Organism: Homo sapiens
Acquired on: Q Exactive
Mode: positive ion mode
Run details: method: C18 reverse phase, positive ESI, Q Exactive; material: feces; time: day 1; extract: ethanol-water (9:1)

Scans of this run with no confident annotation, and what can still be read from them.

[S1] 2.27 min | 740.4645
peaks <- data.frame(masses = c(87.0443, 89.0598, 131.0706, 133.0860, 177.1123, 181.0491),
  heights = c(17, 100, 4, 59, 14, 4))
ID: [M+NH4]+ of C32H66O17, probably HO-PEG16-OH, OCCOCCOCCOCCOCCOCCOCCOCCOCCOCCOCCOCCOCCOCCOCCOCCO. (p = 0.84).
Structure candidates for C32H66O17 [M+NH4]+, most likely first: HO-PEG16-OH, OCCOCCOCCOCCOCCOCCOCCOCCOCCOCCOCCOCCOCCOCCOCCOCCO (84%); not listed (16%)
Assigned peaks: 181.0491 = C9H9O4+; 177.1123 = C8H17O4+ (*CCOCCOCCOCCO); 133.0860 = C6H13O3+ (*CCOCCOCCO); 131.0706 = C6H11O3+; 89.0598 = C4H9O2+ (*CCOCCO); 87.0443 = C4H7O2+

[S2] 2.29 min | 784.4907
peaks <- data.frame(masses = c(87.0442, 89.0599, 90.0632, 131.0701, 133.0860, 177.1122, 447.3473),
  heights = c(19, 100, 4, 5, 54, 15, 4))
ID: [M+NH4]+ of C34H70O18, probably HO-PEG17-OH, OCCOCCOCCOCCOCCOCCOCCOCCOCCOCCOCCOCCOCCOCCOCCOCCOCCO. Class: Organooxygen compounds. (p = 0.87).
Structure candidates for C34H70O18 [M+NH4]+, most likely first: HO-PEG17-OH, OCCOCCOCCOCCOCCOCCOCCOCCOCCOCCOCCOCCOCCOCCOCCOCCOCCO (87%); not listed (13%)
Assigned peaks: 177.1122 = C8H17O4+ (*CCOCCOCCOCCO); 133.0860 = C6H13O3+ (*CCOCCOCCO); 131.0701 = C6H11O3+; 89.0599 = C4H9O2+ (*CCOCCO); 87.0442 = C4H7O2+

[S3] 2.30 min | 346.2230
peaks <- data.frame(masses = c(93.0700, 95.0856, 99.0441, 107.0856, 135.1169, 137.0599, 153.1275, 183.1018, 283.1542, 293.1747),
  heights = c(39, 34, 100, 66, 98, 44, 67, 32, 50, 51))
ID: Likely formula C17H28O6 ([M+NH4]+, ion C17H32NO6+). (p = 0.80).
Assigned peaks: 293.1747 = C17H25O4+ (2 H2O + NH3 lost); 283.1542 = C15H23O5+ (C2H9NO lost); 183.1018 = C10H15O3+; 153.1275 = C10H17O+; 137.0599 = C8H9O2+; 135.1169 = C10H15+; 107.0856 = C8H11+; 99.0441 = C5H7O2+; 95.0856 = C7H11+; 93.0700 = C7H9+

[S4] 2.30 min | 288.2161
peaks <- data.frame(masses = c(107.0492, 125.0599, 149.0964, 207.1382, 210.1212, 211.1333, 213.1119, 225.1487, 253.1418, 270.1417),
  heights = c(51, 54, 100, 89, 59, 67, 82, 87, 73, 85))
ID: Ion formula probably C15H30NO4+. (p = 0.61).
Assigned peaks: 225.1487 = C13H21O3+ (C2H9NO lost); 211.1333 = C12H19O3+ (C3H11NO lost); 207.1382 = C13H19O2+ (C2H11NO2 lost); 149.0964 = C10H13O+; 125.0599 = C7H9O2+; 107.0492 = C7H7O+

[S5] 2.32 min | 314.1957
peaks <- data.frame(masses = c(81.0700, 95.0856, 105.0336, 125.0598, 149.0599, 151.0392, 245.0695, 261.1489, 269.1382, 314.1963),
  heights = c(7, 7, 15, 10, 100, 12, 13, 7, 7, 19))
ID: Ion formula probably C16H28NO5+. (p = 0.58).
Structure candidates for C16H24O5 [M+NH4]+, most likely first: 2-[2-(2-propan-2-yloxyethoxy)ethoxy]ethyl benzoate, CC(C)OCCOCCOCCOC(=O)c1ccccc1 (8%); 2-[2-(2-propoxyethoxy)ethoxy]ethyl benzoate, CCCOCCOCCOCCOC(=O)c1ccccc1 (in silico) (3%); not listed (89%)
Assigned peaks: 314.1963 = C16H28NO5+ precursor; 269.1382 = C14H21O5+ (C2H7N lost); 261.1489 = C16H21O3+ (2 H2O + NH3 lost); 151.0392 = C8H7O3+; 149.0599 = C9H9O2+; 125.0598 = C7H9O2+; 105.0336 = C7H5O+; 95.0856 = C7H11+; 81.0700 = C6H9+

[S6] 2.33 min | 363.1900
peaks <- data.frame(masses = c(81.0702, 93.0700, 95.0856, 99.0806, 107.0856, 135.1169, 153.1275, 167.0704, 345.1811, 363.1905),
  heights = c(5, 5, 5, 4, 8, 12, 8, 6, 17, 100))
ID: Ion formula probably C19H27N2O5+. This scan alone may not settle the call. (p = 0.77).
Assigned peaks: 363.1905 = C19H27N2O5+ precursor; 345.1811 = C19H25N2O4+ (H2O lost); 167.0704 = C9H11O3+; 153.1275 = C10H17O+; 135.1169 = C10H15+; 107.0856 = C8H11+; 99.0806 = C6H11O+; 95.0856 = C7H11+; 93.0700 = C7H9+; 81.0702 = C6H9+

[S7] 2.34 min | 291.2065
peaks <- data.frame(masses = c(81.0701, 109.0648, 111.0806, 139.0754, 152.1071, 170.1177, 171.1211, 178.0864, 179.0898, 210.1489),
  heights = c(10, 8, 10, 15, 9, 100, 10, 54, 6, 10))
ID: Ion formula probably C17H27N2O2+. This scan alone may not settle the call. (p = 0.79).
Assigned peaks: 210.1489 = C12H20NO2+ (C5H7N lost); 178.0864 = C10H12NO2+; 170.1177 = C9H16NO2+; 152.1071 = C9H14NO+; 139.0754 = C8H11O2+; 111.0806 = C7H11O+; 109.0648 = C7H9O+; 81.0701 = C6H9+

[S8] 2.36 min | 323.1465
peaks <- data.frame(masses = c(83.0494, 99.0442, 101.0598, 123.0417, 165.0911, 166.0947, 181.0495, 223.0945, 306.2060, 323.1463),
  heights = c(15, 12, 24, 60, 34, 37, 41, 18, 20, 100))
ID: Likely formula C15H24O6 ([M+Na]+, ion C15H24NaO6+). (p = 0.79).
Assigned peaks: 323.1463 = C15H24NaO6+ precursor; 223.0945 = C10H16NaO4+; 181.0495 = C9H9O4+; 165.0911 = C10H13O2+; 123.0417 = C5H8NaO2+; 101.0598 = C5H9O2+; 99.0442 = C5H7O2+; 83.0494 = C5H7O+

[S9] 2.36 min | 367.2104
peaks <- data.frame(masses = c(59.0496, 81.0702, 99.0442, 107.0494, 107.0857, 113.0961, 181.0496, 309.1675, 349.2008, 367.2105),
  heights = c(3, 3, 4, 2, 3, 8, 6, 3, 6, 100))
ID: Likely formula C20H30O6 ([M+H]+, ion C20H31O6+). This scan alone may not settle the call. (p = 0.70).
Assigned peaks: 367.2105 = C20H31O6+ precursor; 349.2008 = C20H29O5+ (H2O lost); 181.0496 = C9H9O4+; 113.0961 = C7H13O+; 107.0857 = C8H11+; 107.0494 = C7H7O+; 99.0442 = C5H7O2+; 81.0702 = C6H9+; 59.0496 = C3H7O+

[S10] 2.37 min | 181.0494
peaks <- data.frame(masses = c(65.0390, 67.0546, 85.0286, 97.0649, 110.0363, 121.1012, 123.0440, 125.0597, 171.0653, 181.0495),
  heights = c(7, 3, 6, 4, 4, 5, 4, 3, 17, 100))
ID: Tentatively Syringic acid, COc1cc(C(=O)O)cc(OC)c1O (C9H10O5, [M+H-H2O]+). (p = 0.56).
Structure candidates for C9H10O5 [M+H-H2O]+, most likely first: Syringic acid, COc1cc(C(=O)O)cc(OC)c1O (56%); 3-Hydroxy-4,5-dimethoxybenzoic acid, COc1cc(C(=O)O)cc(O)c1OC (5%); not listed (39%)
Assigned peaks: 181.0495 = C9H9O4+ precursor; 125.0597 = C7H9O2+ (C2O2 lost); 123.0440 = C7H7O2+ (C2H2O2 lost); 110.0363 = C6H6O2+•; 97.0649 = C6H9O+ (C3O3 lost); 85.0286 = C4H5O2+ (C5H4O2 lost); 67.0546 = C5H7+; 65.0390 = C5H5+

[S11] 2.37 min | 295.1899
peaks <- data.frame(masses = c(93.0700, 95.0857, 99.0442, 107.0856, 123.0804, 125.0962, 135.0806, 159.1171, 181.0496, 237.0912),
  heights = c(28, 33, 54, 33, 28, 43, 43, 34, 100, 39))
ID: Likely formula C17H26O4 ([M+H]+, ion C17H27O4+). (p = 0.81).
Assigned peaks: 181.0496 = C9H9O4+; 159.1171 = C12H15+; 135.0806 = C9H11O+; 125.0962 = C8H13O+; 123.0804 = C8H11O+; 107.0856 = C8H11+; 99.0442 = C5H7O2+; 95.0857 = C7H11+; 93.0700 = C7H9+

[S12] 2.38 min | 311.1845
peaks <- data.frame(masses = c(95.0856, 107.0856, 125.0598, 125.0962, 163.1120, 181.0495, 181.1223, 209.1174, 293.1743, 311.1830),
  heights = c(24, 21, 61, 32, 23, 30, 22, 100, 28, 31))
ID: Ion formula probably C17H27O5+. This scan alone may not settle the call. (p = 0.72).
Assigned peaks: 311.1830 = C17H27O5+ precursor; 293.1743 = C17H25O4+ (H2O lost); 209.1174 = C12H17O3+; 181.1223 = C11H17O2+; 181.0495 = C9H9O4+; 163.1120 = C11H15O+; 125.0962 = C8H13O+; 125.0598 = C7H9O2+; 107.0856 = C8H11+; 95.0856 = C7H11+

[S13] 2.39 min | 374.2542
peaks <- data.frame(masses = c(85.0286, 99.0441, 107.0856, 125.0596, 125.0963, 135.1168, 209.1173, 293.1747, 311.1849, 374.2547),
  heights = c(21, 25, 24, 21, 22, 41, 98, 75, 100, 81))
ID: Likely formula C19H32O6 ([M+NH4]+, ion C19H36NO6+). (p = 0.83).
Assigned peaks: 374.2547 = C19H36NO6+ precursor; 311.1849 = C17H27O5+ (C2H9NO lost); 293.1747 = C17H25O4+ (C2H11NO2 lost); 135.1168 = C10H15+; 125.0963 = C8H13O+; 125.0596 = C7H9O2+; 107.0856 = C8H11+; 99.0441 = C5H7O2+; 85.0286 = C4H5O2+

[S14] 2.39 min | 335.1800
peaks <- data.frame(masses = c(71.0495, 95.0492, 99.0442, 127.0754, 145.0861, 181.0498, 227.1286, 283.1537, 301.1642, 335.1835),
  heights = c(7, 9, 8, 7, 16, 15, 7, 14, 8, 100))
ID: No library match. Formula: undetermined. Small ions: 145.0861 C7H13O3+, 99.0442 C5H7O2+, 95.0492 C6H7O+, 71.0495 C4H7O+.

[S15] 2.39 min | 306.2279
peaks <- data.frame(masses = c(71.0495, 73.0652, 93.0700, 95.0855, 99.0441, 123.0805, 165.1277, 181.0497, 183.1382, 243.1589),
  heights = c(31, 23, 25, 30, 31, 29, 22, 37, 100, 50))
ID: Ion formula probably C15H32NO5+. Another ion of the same compound would help confirm this. (p = 0.76).
Assigned peaks: 243.1589 = C13H23O4+ (C2H9NO lost); 165.1277 = C11H17O+; 123.0805 = C8H11O+; 99.0441 = C5H7O2+; 95.0855 = C7H11+; 93.0700 = C7H9+; 73.0652 = C4H9O+; 71.0495 = C4H7O+

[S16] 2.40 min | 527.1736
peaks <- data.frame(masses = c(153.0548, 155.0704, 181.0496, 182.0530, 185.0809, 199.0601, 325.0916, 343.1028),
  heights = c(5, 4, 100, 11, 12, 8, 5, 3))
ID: Tentatively COc1cc(C(=O)OCC2OC(Oc3cc(OC)c(OC)c(OC)c3)C(O)C(O)C2O)cc(OC)c1O or a related isomer (C24H30O13, [M+H]+). (p = 0.53).
Structure candidates for C24H30O13 [M+H]+, most likely first: COc1cc(C(=O)OCC2OC(Oc3cc(OC)c(OC)c(OC)c3)C(O)C(O)C2O)cc(OC)c1O (12%); COc1cc(OC)c(OC2OC(COC(=O)c3cc(OC)c(O)c(OC)c3)C(O)C(O)C2O)c(OC)c1 (in silico) (4%); not listed (84%)
Assigned peaks: 325.0916 = C15H17O8+; 199.0601 = C9H11O5+; 185.0809 = C9H13O4+; 181.0496 = C9H9O4+; 155.0704 = C8H11O3+; 153.0548 = C8H9O3+

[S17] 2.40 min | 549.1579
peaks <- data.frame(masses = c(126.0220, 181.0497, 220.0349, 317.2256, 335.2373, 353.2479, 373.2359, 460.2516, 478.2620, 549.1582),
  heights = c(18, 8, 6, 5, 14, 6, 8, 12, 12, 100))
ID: The ion is C24H30NaO13+. This scan alone may not settle the call.

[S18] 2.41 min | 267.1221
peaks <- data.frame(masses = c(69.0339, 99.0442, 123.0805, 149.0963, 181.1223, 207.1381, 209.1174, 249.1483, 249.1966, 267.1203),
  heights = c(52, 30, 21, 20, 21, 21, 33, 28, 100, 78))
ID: Likely formula C12H20O5 ([M+Na]+, ion C12H20NaO5+). (p = 0.73).
Assigned peaks: 267.1203 = C12H20NaO5+ precursor; 209.1174 = C12H17O3+ (H3NaO2 lost); 181.1223 = C11H17O2+ (CH3NaO3 lost); 149.0963 = C10H13O+; 123.0805 = C8H11O+; 99.0442 = C5H7O2+; 69.0339 = C4H5O+

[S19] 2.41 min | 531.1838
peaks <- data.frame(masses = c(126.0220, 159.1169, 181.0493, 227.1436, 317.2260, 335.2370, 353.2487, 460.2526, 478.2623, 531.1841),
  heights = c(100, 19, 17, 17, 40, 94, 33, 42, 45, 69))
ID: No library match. Formula: undetermined. Small ions: 159.1169 C12H15+.

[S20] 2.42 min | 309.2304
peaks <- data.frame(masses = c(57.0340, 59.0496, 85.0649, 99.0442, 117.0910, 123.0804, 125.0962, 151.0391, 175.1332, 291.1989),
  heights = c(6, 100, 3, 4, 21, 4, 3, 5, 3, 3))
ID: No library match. Formula: undetermined. Small ions: 59.0496 C3H7O+, 57.0340 C3H5O+.

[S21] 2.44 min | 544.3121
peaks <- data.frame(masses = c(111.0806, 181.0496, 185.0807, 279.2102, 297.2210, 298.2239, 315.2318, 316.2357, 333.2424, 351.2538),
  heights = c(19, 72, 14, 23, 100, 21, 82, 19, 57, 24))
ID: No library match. Formula: undetermined. Small ions: 111.0806 C7H11O+.

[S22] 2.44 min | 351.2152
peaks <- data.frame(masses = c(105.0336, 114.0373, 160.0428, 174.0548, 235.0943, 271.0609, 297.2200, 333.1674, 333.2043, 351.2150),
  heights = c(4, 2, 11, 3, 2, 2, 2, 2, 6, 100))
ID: Ion formula probably C20H31O5+. This scan alone may not settle the call.

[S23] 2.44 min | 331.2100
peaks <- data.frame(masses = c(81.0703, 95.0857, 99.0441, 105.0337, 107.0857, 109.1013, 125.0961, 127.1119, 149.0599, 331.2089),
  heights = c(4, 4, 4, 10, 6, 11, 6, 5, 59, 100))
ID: Ion formula probably C15H32NaO6+. Another ion of the same compound would help confirm this.

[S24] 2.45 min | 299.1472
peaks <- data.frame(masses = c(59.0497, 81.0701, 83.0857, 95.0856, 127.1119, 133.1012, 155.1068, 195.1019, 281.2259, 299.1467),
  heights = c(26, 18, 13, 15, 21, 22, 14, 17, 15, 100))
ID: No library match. Formula: undetermined. Small ions: 155.1068 C9H15O2+, 133.1012 C10H13+, 127.1119 C8H15O+, 95.0856 C7H11+, 83.0857 C6H11+, 81.0701 C6H9+, 59.0497 C3H7O+.

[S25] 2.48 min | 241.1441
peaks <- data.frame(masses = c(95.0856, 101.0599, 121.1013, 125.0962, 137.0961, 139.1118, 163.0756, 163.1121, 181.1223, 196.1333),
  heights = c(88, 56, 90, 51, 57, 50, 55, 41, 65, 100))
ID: The ion is C13H21O4+. (p = 0.99).
Assigned peaks: 181.1223 = C11H17O2+ (C2H4O2 lost); 163.1121 = C11H15O+ (C2H6O3 lost); 163.0756 = C10H11O2+ (C3H10O2 lost); 139.1118 = C9H15O+; 137.0961 = C9H13O+; 125.0962 = C8H13O+; 121.1013 = C9H13+; 101.0599 = C5H9O2+; 95.0856 = C7H11+

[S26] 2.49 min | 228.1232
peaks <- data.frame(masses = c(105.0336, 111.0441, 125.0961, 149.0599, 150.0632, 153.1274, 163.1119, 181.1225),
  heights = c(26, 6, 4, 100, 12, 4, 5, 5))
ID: [M+NH4]+ of C11H14O4, probably 2-(2-Hydroxyethoxy)ethyl benzoate, O=C(OCCOCCO)c1ccccc1. (p = 0.80).
Structure candidates for C11H14O4 [M+NH4]+, most likely first: 2-(2-Hydroxyethoxy)ethyl benzoate, O=C(OCCOCCO)c1ccccc1 (80%); not listed (20%)
Assigned peaks: 149.0599 = C9H9O2+ (*CCOC(=O)c1ccccc1); 111.0441 = C6H7O2+; 105.0336 = C7H5O+ benzoyl

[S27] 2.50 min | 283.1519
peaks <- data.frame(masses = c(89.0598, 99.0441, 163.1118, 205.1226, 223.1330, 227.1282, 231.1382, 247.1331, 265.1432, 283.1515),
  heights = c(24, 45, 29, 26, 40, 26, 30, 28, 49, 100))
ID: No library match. Formula: undetermined. Small ions: 99.0441 C5H7O2+, 89.0598 C4H9O2+.

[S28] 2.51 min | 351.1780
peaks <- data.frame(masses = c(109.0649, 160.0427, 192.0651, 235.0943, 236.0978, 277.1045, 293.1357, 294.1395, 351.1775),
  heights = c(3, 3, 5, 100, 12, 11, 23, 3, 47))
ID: Likely formula C17H28O6 ([M+Na]+, ion C17H28NaO6+). (p = 0.88).
Assigned peaks: 351.1775 = C17H28NaO6+ precursor; 293.1357 = C14H22NaO5+ (C3H6O lost); 277.1045 = C13H18NaO5+ (C4H10O lost); 235.0943 = C11H16NaO4+

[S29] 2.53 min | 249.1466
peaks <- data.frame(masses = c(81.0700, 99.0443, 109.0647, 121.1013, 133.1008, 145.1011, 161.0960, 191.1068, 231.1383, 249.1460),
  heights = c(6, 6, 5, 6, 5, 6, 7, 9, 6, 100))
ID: Likely formula C13H22O3 ([M+Na]+, ion C13H22NaO3+). This scan alone may not settle the call. (p = 0.72).
Assigned peaks: 249.1460 = C13H22NaO3+ precursor; 161.0960 = C11H13O+ (C2H9NaO2 lost); 145.1011 = C11H13+; 133.1008 = C10H13+; 121.1013 = C9H13+; 109.0647 = C7H9O+; 99.0443 = C5H7O2+; 81.0700 = C6H9+

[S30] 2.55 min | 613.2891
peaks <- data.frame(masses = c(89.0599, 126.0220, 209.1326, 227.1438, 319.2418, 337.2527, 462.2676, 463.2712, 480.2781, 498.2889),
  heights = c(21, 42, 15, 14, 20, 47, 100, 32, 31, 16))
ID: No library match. Formula: undetermined. Small ions: 89.0599 C4H9O2+.
